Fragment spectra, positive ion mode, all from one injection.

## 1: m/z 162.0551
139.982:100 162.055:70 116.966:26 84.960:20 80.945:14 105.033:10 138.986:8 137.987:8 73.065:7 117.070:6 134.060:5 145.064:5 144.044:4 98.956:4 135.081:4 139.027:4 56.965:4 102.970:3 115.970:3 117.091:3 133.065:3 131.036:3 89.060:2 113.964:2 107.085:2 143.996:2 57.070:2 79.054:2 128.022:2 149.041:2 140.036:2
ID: The ion is C9H8NO2+. A better scan would help confirm this. Some main peaks are unassigned, so the spectrum may be mixed. RT = 1.6 min

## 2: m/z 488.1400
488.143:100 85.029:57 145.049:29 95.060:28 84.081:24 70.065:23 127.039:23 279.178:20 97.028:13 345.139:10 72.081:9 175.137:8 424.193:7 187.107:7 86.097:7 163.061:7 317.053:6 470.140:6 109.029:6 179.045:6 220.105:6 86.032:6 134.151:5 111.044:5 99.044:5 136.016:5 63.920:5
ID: Tentative composition C20H26NO13+. Confidence 0.57. RT = 1.6 min.
Peaks:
70.065: C4H8N+
72.081: C4H10N+
84.081: C5H10N+
85.029: C4H5O2+
86.097: C5H12N+
97.028: C5H5O2+
99.044: C5H7O2+
109.029: C6H5O2+
111.044: C6H7O2+
127.039: C6H7O3+
145.049: C6H9O4+
163.061: C6H11O5+
317.053: C12H13O10+ loss of C8H13NO3
488.143: precursor

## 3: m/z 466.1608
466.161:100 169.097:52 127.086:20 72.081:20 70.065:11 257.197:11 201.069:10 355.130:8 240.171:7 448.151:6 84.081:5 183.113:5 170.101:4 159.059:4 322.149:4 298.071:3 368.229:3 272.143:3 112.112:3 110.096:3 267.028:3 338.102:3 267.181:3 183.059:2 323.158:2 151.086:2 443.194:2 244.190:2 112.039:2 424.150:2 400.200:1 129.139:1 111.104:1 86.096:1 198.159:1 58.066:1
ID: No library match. Tentative formulas, best first: C19H29N3NaO7S+ (score 0.09, explains 97%). Neutral losses: H2O to 448.151. By mass alone: 112.112 C7H14N+, 110.096 C7H12N+, 84.081 C5H10N+, 72.081 C4H10N+, 70.065 C4H8N+. Possible markers: 70.065 (proline immonium). RT = 1.5 min

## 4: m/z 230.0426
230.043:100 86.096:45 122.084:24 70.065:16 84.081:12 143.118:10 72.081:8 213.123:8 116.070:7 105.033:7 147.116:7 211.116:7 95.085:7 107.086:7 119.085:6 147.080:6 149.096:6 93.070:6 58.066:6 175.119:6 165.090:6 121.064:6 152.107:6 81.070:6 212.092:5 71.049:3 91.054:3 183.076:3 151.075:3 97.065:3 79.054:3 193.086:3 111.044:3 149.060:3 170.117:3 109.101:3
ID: The ion is C10H9NNaO4+. This ion alone may not settle the call. RT = 1.6 min

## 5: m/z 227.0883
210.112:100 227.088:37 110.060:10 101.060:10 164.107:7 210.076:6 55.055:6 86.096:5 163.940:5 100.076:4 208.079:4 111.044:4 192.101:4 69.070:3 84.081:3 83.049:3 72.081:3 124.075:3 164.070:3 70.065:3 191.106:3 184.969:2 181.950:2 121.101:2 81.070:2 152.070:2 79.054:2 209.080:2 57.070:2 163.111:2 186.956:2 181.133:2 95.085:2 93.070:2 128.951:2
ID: The ion is C9H16NaO5+. This ion alone may not settle the call. Some main peaks are unassigned, so the spectrum may be mixed. RT = 1.6 min

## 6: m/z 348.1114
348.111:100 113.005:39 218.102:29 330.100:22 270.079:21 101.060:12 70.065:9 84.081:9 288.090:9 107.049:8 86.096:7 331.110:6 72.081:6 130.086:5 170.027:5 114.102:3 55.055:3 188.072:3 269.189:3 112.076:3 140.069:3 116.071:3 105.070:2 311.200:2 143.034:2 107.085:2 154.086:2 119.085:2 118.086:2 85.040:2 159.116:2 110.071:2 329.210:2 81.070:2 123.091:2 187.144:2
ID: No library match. Tentative formulas, best first: C14H22NO7S+ (score 0.59, explains 91%). If right, neutral C14H21NO7S, [M+H]+. Under C14H22NO7S+: peaks explained: 330.100 C14H20NO6S+, 288.090 C12H18NO5S+, 270.079 C12H16NO4S+, 218.102 C9H16NO5+, 188.072 C11H10NO2+, 170.027 C7H8NO2S+, 159.116 C12H15+, 154.086 C8H12NO2+, 143.034 C6H7O4+, 130.086 C6H12NO2+, 119.085 C9H11+, 118.086 C5H12NO2+, 116.071 C5H10NO2+, 113.005 C5H5OS+, 112.076 C6H10NO+, 107.085 C8H11+, 107.049 C7H7O+, 105.070 C8H9+, 101.060 C5H9O2+, 86.096 C5H12N+, 84.081 C5H10N+, 81.070 C6H9+, 72.081 C4H10N+, 70.065 C4H8N+, 55.055 C4H7+. Neutral losses: H2O to 330.100, C2H4O2 to 288.090. RT = 1.6 min

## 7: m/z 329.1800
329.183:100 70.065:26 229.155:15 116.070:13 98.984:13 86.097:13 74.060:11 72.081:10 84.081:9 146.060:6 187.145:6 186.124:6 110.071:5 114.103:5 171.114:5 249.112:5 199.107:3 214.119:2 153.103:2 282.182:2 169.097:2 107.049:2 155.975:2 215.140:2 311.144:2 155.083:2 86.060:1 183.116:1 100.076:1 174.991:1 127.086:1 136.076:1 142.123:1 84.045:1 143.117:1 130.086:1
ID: Likely formula C14H24N4O5 ([M+H]+, ion C14H25N4O5+). A better scan would help confirm this. Confidence 0.72. RT = 1.6 min.
Peaks:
70.065: C4H8N+
72.081: C4H10N+
74.060: C3H8NO+
84.045: C4H6NO+
84.081: C5H10N+
86.060: C4H8NO+
86.097: C5H12N+
100.076: C5H10NO+
107.049: C7H7O+
110.071: C5H8N3+
114.103: C5H12N3+
116.070: C5H10NO2+
127.086: C6H11N2O+
130.086: C6H12NO2+ loss of C8H13N3O3
136.076: C8H10NO+ loss of C6H15N3O4
142.123: C8H16NO+ loss of C6H9N3O4
143.117: C7H15N2O+ loss of C7H10N2O4
146.060: C9H8NO+ loss of C5H17N3O4
153.103: C8H13N2O+ loss of C6H12N2O4
169.097: C8H13N2O2+ loss of C6H12N2O3
171.114: C8H15N2O2+ loss of C6H10N2O3
186.124: C8H16N3O2+ loss of C6H9NO3
187.145: C9H19N2O2+ loss of C5H6N2O3
199.107: C9H15N2O3+ loss of C5H10N2O2
214.119: C9H16N3O3+ loss of C5H9NO2
215.140: C10H19N2O3+ loss of C4H6N2O2
229.155: C11H21N2O3+ loss of C3H4N2O2
329.183: precursor
Chance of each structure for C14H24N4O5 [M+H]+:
Asn-Val-Pro, CC(C)C(NC(=O)C(N)CC(N)=O)C(=O)N1CCCC1C(=O)O (0.48)
none of these (0.52)

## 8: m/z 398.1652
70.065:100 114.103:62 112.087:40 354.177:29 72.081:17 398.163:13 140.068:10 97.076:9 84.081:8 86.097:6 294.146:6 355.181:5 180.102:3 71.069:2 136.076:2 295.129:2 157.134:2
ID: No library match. Tentative formulas, best first: C20H24N5O2S+ (score 0.16, explains 87%). Neutral losses: CO2 to 354.177. By mass alone: 97.076 C5H9N2+, 86.097 C5H12N+, 84.081 C5H10N+, 72.081 C4H10N+, 70.065 C4H8N+. Possible markers: 70.065 (proline immonium). RT = 1.6 min

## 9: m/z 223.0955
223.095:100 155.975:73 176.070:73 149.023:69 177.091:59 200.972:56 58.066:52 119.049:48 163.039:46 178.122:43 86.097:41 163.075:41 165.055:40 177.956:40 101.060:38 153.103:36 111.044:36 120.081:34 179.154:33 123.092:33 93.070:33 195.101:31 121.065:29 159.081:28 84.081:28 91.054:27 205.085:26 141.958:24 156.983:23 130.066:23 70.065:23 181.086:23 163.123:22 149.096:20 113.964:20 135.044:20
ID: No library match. No confident formula. Neutral losses: CO to 195.101, CH2O2 to 177.091, C2H4O2 to 163.075, CH2O2 + H2O to 159.081. By mass alone: 130.066 C9H8N+, 120.081 C8H10N+, 93.070 C7H9+, 91.054 C7H7+, 86.097 C5H12N+, 84.081 C5H10N+, 70.065 C4H8N+, 58.066 C3H8N+. Possible markers: 130.066 (indole methylene), 120.081 (phenylalanine immonium), 91.054 (benzyl or tropylium). RT = 1.6 min

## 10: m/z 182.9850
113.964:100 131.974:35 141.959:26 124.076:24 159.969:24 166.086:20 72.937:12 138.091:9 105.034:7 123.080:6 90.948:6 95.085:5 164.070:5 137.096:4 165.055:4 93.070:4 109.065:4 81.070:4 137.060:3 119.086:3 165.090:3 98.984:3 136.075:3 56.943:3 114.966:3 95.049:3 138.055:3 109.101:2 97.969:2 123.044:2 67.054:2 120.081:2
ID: Likely inorganic or metal-containing ion. Confidence 0.80. RT = 1.5 min

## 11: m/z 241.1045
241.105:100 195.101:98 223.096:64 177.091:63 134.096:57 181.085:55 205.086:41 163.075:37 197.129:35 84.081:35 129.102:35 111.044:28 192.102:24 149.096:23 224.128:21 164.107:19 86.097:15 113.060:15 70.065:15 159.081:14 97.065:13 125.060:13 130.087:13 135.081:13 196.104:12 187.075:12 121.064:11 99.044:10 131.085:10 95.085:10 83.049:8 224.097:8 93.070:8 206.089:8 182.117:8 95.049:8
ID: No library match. No confident formula. By mass alone: 134.096 C9H12N+, 131.085 C10H11+, 95.085 C7H11+, 86.097 C5H12N+, 84.081 C5H10N+, 70.065 C4H8N+. Possible markers: 86.097 (leucine or isoleucine immonium), 84.081 (lysine or pipecolate immonium), 70.065 (proline immonium). RT = 1.6 min

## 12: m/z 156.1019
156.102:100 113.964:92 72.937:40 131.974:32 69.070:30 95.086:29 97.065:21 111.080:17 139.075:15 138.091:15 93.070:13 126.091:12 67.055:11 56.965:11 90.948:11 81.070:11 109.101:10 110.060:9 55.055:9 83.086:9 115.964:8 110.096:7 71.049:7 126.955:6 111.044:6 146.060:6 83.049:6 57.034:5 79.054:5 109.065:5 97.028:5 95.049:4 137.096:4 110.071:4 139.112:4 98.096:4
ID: The ion is C8H14NO2+. RT = 1.6 min

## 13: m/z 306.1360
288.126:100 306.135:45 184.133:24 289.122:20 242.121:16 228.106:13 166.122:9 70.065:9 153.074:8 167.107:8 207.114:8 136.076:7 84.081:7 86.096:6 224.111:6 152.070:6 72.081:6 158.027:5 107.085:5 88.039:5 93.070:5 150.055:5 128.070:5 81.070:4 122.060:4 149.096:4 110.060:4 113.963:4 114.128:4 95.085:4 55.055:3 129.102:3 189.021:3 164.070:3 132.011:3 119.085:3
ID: Tentative composition C16H20NO5+. A better scan would help confirm this. RT = 1.6 min

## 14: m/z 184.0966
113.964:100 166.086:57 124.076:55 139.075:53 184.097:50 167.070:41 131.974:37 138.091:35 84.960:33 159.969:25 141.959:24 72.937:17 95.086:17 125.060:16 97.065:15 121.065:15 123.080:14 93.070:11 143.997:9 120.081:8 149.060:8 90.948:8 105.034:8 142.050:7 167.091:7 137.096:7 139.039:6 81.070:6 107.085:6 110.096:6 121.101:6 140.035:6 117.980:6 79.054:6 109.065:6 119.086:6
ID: Likely formula C9H13NO3 ([M+H]+, ion C9H14NO3+). Confidence 0.73. RT = 1.6 min.
Peaks:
79.054: C6H7+ loss of C3H7NO3
81.070: C6H9+ loss of C3H5NO3
93.070: C7H9+ loss of C2H5NO3
95.086: C7H11+ loss of C2H3NO3
97.065: C6H9O+ loss of C3H5NO2
105.034: C7H5O+ loss of C2H9NO2
107.085: C8H11+ loss of CH3NO3
109.065: C7H9O+ loss of C2H5NO2
110.096: C7H12N+ loss of C2H2O3
120.081: C8H10N+ loss of CH2O2 + H2O
121.065: C8H9O+ loss of CH5NO2
123.080: C8H11O+ loss of CH3NO2
124.076: C7H10NO+ loss of C2H4O2
125.060: C7H9O2+ loss of C2H5NO
138.091: C8H12NO+ loss of CH2O2
139.039: C7H7O3+ loss of C2H7N
139.075: C8H11O2+ loss of CH3NO
140.035: C6H6NO3+ loss of C3H8
142.050: C6H8NO3+ loss of C3H6
149.060: C9H9O2+ loss of H2O + NH3
166.086: C9H12NO2+ loss of H2O
167.070: C9H11O3+ loss of NH3
184.097: precursor

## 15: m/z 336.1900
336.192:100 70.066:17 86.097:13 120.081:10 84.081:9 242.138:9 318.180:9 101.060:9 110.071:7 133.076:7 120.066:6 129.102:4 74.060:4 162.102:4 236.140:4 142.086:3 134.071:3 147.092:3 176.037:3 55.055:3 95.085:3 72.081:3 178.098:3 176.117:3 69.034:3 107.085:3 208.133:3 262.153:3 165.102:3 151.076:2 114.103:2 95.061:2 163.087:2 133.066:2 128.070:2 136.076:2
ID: Tentative composition C17H26N3O4+. A better scan would help confirm this. Confidence 0.65. RT = 1.6 min.
Peaks:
55.055: C4H7+
69.034: C4H5O+
70.066: C4H8N+
72.081: C4H10N+
74.060: C3H8NO+
84.081: C5H10N+
86.097: C5H12N+
95.061: C5H7N2+
95.085: C7H11+
101.060: C5H9O2+
107.085: C8H11+
110.071: C5H8N3+
114.103: C5H12N3+
120.066: C4H10NO3+
120.081: C8H10N+
128.070: C6H10NO2+
129.102: C6H13N2O+
133.066: C9H9O+
133.076: C8H9N2+
134.071: C7H8N3+
136.076: C8H10NO+
142.086: C7H12NO2+ loss of C10H14N2O2
147.092: C9H11N2+ loss of C8H15NO4
151.076: C9H11O2+ loss of C8H15N3O2
162.102: C9H12N3+ loss of C8H14O4
163.087: C9H11N2O+ loss of C8H15NO3
165.102: C9H13N2O+ loss of C8H13NO3
176.117: C10H14N3+ loss of C7H12O4
178.098: C9H12N3O+ loss of C8H14O3
208.133: C12H18NO2+ loss of C5H8N2O2
236.140: C12H18N3O2+ loss of C5H8O2
242.138: C12H20NO4+ loss of C5H6N2
262.153: C14H20N3O2+ loss of C3H6O2
318.180: C17H24N3O3+ loss of H2O
336.192: precursor

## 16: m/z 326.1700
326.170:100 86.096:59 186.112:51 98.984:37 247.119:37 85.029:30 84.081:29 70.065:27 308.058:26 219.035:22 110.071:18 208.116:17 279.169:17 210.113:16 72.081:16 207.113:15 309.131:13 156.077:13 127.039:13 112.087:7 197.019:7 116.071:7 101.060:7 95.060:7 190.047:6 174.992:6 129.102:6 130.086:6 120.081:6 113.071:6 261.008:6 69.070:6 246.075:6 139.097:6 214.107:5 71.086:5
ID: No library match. No confident formula. By mass alone: 120.081 C8H10N+, 116.071 C5H10NO2+, 113.071 C5H9N2O+, 95.060 C5H7N2+, 86.096 C5H12N+, 85.029 C4H5O2+, 84.081 C5H10N+, 72.081 C4H10N+, 71.086 C5H11+, 70.065 C4H8N+, 69.070 C5H9+. Possible markers: 86.096 (leucine or isoleucine immonium), 84.081 (lysine or pipecolate immonium), 70.065 (proline immonium). RT = 1.6 min

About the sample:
Organism: Rattus norvegicus
MS platform: Q Exactive
Material: feces
Data set: ONR RatStudy
Tags: Sleep Deprivation
Repository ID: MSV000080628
